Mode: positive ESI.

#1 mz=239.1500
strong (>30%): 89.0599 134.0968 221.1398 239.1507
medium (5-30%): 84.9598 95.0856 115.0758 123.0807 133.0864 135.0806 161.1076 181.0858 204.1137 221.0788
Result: Neutral losses: H2O to 221.1398. Best ion formula, uncertain: C10H23O6+. This scan alone may not settle the call. Retention time: 1.3 min.

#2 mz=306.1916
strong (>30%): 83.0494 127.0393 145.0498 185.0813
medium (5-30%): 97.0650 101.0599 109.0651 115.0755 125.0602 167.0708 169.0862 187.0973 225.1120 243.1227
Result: Ion C14H28NO6+, likely [M+NH4]+ of C14H24O6; structure open. Estimated probability 0.88. Retention time: 1.3 min.

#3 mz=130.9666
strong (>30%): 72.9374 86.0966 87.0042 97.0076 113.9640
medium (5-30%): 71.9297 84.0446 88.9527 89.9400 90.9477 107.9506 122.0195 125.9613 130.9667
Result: Reads as iron adduct ion (FeC2H5NO2+). Estimated probability 0.97. Retention time: 1.3 min.

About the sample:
Species: Mus musculus
Instrument: Q Exactive
Preparation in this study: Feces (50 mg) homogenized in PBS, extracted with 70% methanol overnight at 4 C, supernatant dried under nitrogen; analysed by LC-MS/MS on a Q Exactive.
Study design: Germ-free reporter mice were mono-colonized with individual gut bacterial strains, and fecal metabolomes were profiled by LC-MS/MS. Germ-free and SPF mice and blanks are included as references.
Treatment: mono-colonized with Enterococcus faecalis
Material: feces
Study: Mono-Colonized GF Reporter Mice
Tags: Germ-free, Mouse
